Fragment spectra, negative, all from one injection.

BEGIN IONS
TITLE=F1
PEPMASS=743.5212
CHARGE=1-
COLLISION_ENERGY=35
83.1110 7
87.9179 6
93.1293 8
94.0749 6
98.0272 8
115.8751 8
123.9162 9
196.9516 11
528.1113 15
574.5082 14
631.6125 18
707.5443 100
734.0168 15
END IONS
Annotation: Ion formula probably C42H76ClO8-. Retention 6.4 min.
Assigned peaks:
707.5443 C42H75O8- loss of HCl

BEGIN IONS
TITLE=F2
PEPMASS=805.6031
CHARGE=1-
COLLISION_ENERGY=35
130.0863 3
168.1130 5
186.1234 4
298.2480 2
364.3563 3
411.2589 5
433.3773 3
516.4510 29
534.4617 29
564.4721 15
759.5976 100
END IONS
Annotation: Ion formula probably C45H81N4O8-. Estimated probability 0.54. Retention 6.3 min.
Assigned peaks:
759.5976 C44H79N4O6- loss of CH2O2
516.4510 C32H58N3O2-
411.2589 C20H35N4O5-
168.1130 C8H14N3O-

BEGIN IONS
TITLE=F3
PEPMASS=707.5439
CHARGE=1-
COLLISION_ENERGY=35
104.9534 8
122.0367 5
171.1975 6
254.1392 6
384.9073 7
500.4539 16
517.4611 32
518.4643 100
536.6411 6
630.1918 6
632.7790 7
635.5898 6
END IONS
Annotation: Ion formula probably C42H75O8-. Retention 6.4 min.
Assigned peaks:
517.4611 C34H61O3-

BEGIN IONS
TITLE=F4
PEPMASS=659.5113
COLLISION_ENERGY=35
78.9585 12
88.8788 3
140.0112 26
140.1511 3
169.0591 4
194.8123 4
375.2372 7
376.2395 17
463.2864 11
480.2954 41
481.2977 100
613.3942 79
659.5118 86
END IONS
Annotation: Ion formula probably C36H72N2O6P-. Some main peaks are unassigned, so the spectrum may be mixed. The spectrum may be mixed. Retention 6.5 min.

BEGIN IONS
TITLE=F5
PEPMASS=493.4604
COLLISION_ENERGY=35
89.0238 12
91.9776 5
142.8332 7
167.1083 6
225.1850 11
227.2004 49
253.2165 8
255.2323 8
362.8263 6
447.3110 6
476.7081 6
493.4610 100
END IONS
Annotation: Ion formula probably C32H61O3-. Estimated probability 0.62. The spectrum may be mixed. Retention 6.4 min.
Chance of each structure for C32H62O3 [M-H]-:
[(Z,12R)-12-hydroxyoctadec-9-enyl] tetradecanoate, CCCCCCCCCCCCCC(=O)OCCCCCCCCC=CCC(O)CCCCCC: 42%
14-hydroxytetradecyl (Z)-octadec-9-enoate, CCCCCCCCC=CCCCCCCCC(=O)OCCCCCCCCCCCCCCO: 4%
not listed: 54%
Assigned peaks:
493.4610 C32H61O3- precursor
255.2323 C16H31O2-
253.2165 C16H29O2-
227.2004 C14H27O2-
225.1850 C14H25O2-
167.1083 C10H15O2-
89.0238 C3H5O3-

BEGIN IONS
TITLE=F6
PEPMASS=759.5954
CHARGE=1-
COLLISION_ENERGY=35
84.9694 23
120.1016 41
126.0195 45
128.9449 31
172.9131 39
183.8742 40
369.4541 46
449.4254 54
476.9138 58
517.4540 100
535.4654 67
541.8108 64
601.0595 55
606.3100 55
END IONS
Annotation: Unknown. Retention 6.3 min.

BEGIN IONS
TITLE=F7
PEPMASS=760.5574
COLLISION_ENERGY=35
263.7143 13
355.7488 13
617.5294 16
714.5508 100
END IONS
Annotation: Ion formula probably C41H78NO11-. Estimated probability 0.54. Retention 6.5 min.
Assigned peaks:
714.5508 C40H76NO9- loss of CH2O2
617.5294 C36H73O7-

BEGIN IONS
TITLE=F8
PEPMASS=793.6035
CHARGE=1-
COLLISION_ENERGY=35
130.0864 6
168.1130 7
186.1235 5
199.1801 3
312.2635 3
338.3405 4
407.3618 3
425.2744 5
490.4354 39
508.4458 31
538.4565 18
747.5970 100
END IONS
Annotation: Ion formula probably C42H86N2O9P-. This scan alone may not settle the call. Estimated probability 0.73. Retention 6.5 min.
Assigned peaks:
747.5970 C41H84N2O7P- loss of CH2O2
538.4565 C29H65NO5P-
508.4458 C28H63NO4P-
490.4354 C28H61NO3P-
338.3405 C22H44NO-
130.0864 C6H12NO2-

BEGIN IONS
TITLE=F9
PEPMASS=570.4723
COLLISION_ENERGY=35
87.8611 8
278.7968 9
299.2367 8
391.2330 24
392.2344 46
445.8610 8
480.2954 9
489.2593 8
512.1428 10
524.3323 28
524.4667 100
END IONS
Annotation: Ion formula probably C33H64NO6-. Some main peaks are unassigned, so the spectrum may be mixed. Retention 6.2 min.

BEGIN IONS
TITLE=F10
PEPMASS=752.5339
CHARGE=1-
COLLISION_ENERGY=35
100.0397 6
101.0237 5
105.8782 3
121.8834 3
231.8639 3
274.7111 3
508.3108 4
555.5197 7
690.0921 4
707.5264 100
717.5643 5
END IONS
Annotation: The ion is C42H74NO10-. Likely class: Prenol lipids. This scan alone may not settle the call. Estimated probability 0.97. Retention 6.3 min.
Assigned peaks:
508.3108 C24H46NO10-
101.0237 C4H5O3-
100.0397 C4H6NO2-

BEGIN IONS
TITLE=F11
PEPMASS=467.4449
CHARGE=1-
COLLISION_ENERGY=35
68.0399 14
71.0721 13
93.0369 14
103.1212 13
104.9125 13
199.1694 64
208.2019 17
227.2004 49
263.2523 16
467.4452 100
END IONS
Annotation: Ion C30H59O3-, likely [M-H]- of C30H60O3; structure open. This scan alone may not settle the call. Estimated probability 0.70. Retention 6.2 min.
Assigned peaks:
467.4452 C30H59O3- precursor
227.2004 C14H27O2-
199.1694 C12H23O2-

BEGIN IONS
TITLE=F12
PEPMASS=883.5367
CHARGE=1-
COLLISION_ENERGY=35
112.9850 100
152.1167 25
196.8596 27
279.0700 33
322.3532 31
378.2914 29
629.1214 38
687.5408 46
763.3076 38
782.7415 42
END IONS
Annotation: Ion formula probably C47H80O13P-. This scan alone may not settle the call. Some main peaks are unassigned, so the spectrum may be mixed. Retention 6.5 min.

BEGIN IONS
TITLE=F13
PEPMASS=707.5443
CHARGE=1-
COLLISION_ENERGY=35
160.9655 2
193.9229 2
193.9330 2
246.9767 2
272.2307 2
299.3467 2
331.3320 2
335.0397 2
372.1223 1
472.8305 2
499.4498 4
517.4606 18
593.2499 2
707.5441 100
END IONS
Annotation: Ion formula probably C42H75O8-. Retention 6.3 min.
Assigned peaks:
707.5441 C42H75O8- precursor
517.4606 C34H61O3-
499.4498 C34H59O2-

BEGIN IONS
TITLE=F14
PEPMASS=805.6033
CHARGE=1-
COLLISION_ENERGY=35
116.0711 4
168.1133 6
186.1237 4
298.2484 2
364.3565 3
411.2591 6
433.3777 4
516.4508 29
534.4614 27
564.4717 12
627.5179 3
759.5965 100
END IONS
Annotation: Ion formula probably C45H81N4O8-. Estimated probability 0.54. Retention 6.2 min.
Assigned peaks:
759.5965 C44H79N4O6- loss of CH2O2
516.4508 C32H58N3O2-
411.2591 C20H35N4O5-
168.1133 C8H14N3O-
116.0711 C5H10NO2-

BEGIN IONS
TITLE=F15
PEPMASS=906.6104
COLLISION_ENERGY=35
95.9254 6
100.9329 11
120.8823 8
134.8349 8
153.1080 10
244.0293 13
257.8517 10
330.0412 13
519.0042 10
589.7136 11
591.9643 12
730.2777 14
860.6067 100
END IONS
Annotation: Ion formula probably C47H88NO15-. This scan alone may not settle the call. Estimated probability 0.70. Retention 6.3 min.
Assigned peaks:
860.6067 C46H86NO13- loss of CH2O2
244.0293 C5H10NO10-

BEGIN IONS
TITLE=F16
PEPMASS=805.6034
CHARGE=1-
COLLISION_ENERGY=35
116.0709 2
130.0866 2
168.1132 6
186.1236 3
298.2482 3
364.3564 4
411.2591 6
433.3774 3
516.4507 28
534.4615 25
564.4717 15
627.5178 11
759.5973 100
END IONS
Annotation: Ion formula probably C45H81N4O8-. Estimated probability 0.54. Retention 6.5 min.
Assigned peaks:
759.5973 C44H79N4O6- loss of CH2O2
516.4507 C32H58N3O2-
411.2591 C20H35N4O5-
168.1132 C8H14N3O-

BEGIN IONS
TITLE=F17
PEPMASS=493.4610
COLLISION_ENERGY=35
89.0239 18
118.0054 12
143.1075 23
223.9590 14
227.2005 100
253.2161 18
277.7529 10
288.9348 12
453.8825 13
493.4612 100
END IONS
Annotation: Ion formula probably C32H61O3-. Estimated probability 0.62. The spectrum may be mixed. Retention 6.3 min.
Chance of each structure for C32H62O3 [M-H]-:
[(Z,12R)-12-hydroxyoctadec-9-enyl] tetradecanoate, CCCCCCCCCCCCCC(=O)OCCCCCCCCC=CCC(O)CCCCCC: 42%
14-hydroxytetradecyl (Z)-octadec-9-enoate, CCCCCCCCC=CCCCCCCCC(=O)OCCCCCCCCCCCCCCO: 4%
not listed: 54%
Assigned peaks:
493.4612 C32H61O3- precursor
253.2161 C16H29O2-
227.2005 C14H27O2-
143.1075 C8H15O2-
89.0239 C3H5O3-

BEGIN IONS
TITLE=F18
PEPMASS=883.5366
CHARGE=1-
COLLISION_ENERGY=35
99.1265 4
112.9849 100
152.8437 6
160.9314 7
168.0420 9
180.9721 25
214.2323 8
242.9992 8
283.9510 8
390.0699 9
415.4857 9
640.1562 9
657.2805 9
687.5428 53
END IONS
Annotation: Ion formula probably C47H80O13P-. This scan alone may not settle the call. Some main peaks are unassigned, so the spectrum may be mixed. Retention 6.5 min.

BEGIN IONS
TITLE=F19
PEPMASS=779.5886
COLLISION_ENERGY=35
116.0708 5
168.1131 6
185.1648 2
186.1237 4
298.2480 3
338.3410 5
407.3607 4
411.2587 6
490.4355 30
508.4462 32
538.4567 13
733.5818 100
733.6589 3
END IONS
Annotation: Precursor loses CH2O2 to 733.5818. Retention 6.2 min.

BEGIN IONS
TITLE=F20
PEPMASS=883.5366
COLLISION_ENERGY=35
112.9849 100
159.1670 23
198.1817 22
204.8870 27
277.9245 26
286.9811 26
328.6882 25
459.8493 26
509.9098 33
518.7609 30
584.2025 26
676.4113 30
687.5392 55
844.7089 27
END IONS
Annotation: Ion formula probably C47H80O13P-. This scan alone may not settle the call. Some main peaks are unassigned, so the spectrum may be mixed. Retention 6.4 min.

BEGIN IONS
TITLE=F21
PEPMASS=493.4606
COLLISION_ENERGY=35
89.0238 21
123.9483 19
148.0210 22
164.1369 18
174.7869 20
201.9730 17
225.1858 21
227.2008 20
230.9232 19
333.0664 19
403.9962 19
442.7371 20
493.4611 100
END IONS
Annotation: Ion formula probably C32H61O3-. This scan alone may not settle the call. Some main peaks are unassigned, so the spectrum may be mixed. The spectrum may be mixed. Retention 6.5 min.

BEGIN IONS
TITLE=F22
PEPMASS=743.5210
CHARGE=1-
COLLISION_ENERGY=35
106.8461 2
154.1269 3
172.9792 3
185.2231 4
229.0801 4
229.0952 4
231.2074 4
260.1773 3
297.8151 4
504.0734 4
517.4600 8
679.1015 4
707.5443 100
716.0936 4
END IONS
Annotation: Ion formula probably C42H76ClO8-. Retention 6.3 min.
Assigned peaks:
707.5443 C42H75O8- loss of HCl
517.4600 C34H61O3-

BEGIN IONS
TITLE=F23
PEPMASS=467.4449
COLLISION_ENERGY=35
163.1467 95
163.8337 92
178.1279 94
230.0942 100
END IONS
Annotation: Ion formula probably C30H59O3-. This scan alone may not settle the call. Some main peaks are unassigned, so the spectrum may be mixed. Retention 6.3 min.

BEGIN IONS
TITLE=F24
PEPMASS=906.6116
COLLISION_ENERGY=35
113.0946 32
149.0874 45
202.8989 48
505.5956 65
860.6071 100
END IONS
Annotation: Ion formula probably C47H88NO15-. This scan alone may not settle the call. Retention 6.5 min.

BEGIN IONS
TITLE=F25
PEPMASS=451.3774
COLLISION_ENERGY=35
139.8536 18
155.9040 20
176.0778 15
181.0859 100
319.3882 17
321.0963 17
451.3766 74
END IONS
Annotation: Ion formula probably C28H51O4-. This scan alone may not settle the call. Estimated probability 0.76. Retention 6.6 min.
Assigned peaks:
451.3766 C28H51O4- precursor
181.0859 C10H13O3-

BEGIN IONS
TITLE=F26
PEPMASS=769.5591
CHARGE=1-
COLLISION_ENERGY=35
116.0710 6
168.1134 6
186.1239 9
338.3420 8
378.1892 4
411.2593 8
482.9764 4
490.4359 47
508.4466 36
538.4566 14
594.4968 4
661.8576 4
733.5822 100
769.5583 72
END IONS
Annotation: Precursor loses HCl to 733.5822. Retention 6.2 min.

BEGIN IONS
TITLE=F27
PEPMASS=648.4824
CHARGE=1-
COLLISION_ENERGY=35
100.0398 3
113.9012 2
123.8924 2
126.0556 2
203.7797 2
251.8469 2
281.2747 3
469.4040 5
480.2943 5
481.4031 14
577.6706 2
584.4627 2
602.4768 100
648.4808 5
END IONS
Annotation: Precursor loses CH2O2 to 602.4768. Ranked ion formulas (unconfirmed): C38H66NO7- (score 0.75, explains 60%). Under C38H66NO7-: main product ions: 602.4768 C37H64NO5-, 481.4031 C33H53O2-, 480.2943 C26H42NO7-, 469.4040 C32H53O2-. Retention 6.3 min.

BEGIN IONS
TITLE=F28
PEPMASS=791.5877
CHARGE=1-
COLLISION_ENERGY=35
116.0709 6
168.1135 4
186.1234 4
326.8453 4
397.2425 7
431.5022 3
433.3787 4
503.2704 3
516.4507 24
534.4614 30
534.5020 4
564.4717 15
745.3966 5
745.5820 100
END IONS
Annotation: Precursor loses CH2O2 to 745.5820. Retention 6.3 min.

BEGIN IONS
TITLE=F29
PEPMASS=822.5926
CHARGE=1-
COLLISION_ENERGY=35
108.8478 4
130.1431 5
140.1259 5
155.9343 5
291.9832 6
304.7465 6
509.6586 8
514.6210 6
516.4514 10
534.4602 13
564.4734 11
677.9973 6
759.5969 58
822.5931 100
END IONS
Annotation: Ion formula probably C43H84NO13-. This ion alone may not settle the call. Retention 6.3 min.

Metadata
Sample origin: Homo sapiens
Acquired on: Obitrap ID-X Tribrid
Study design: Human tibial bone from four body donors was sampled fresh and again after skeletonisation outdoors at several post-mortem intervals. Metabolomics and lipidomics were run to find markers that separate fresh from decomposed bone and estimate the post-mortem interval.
Sample: time: 834 days post-mortem; material: tibial bone; clinical group: deceased body donor; decomposition stage: Skeletonised; method: HILIC, negative ESI, metabolomics
Study: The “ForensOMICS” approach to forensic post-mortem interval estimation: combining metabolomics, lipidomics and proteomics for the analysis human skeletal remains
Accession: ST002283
